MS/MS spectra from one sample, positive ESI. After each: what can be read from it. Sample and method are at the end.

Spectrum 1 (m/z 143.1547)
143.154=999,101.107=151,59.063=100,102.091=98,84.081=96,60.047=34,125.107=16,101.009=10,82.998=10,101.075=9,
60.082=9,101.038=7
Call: Likely formula C8H18N2 ([M+H]+, ion C8H19N2+). Elutes at 0.1 min.

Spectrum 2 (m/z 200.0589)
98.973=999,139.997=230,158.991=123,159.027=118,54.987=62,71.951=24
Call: Likely calcium adduct ion: CaC7H14NO3+. Estimated probability 0.58. Elutes at 0.2 min.

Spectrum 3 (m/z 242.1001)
242.099=999 C9H17NNaO5+ precursor,160.034=980,114.892=373,112.894=188,167.962=186,165.966=182,165.989=95,183.002=65,188.826=41,224.090=40 C9H15NNaO4+ loss of H2O,
186.056=33,183.955=33
Call: [M+Na]+ of C9H17NO5, probably pantothenic acid, CC(C)(CO)C(O)C(=O)NCCC(=O)O. Another ion of the same compound would help confirm this. Estimated probability 0.82. Elutes at 0.4 min.

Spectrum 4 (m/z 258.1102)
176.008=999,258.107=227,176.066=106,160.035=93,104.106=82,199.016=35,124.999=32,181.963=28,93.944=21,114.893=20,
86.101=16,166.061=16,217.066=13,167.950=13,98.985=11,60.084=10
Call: Tentative composition C8H21NO6P+. This scan alone may not settle the call. Elutes at 0.4 min.

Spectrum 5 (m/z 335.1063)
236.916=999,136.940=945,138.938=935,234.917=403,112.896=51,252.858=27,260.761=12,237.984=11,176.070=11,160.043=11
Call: Tentative composition C16H19N2O4S+. Much of the strong signal is not assigned to this ion. Elutes at 0.4 min.

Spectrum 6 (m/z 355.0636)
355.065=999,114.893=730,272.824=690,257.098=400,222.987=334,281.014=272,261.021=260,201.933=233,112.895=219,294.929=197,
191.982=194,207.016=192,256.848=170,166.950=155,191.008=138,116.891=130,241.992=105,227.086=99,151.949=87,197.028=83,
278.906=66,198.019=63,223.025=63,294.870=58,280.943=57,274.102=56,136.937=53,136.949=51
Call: Likely inorganic or metal-containing ion. Estimated probability 0.80. Elutes at 0.4 min.

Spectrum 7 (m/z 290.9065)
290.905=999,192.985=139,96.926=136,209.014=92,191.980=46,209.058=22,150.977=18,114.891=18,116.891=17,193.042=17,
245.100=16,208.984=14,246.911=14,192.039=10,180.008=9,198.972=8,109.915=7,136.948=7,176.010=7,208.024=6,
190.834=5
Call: Likely inorganic or metal-containing ion. Estimated probability 0.80. Elutes at 0.4 min.

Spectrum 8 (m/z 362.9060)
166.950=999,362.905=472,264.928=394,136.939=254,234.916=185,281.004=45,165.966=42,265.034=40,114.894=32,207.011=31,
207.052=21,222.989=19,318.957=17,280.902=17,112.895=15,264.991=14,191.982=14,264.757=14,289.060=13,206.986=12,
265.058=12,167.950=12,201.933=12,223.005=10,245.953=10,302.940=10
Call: Likely inorganic or metal-containing ion. Estimated probability 0.80. Elutes at 0.4 min.

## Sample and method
Organism or sample type: Homo sapiens
Sample metadata: medium: delipidated serum DMEM; method: positive mode QTOF; time: 24 hours; treatment: BSA-oleic acid; genotype: TM6SF2 wild type overexpression; strain: HuH-7_Lok; dose: 200 uM; material: cells
Study: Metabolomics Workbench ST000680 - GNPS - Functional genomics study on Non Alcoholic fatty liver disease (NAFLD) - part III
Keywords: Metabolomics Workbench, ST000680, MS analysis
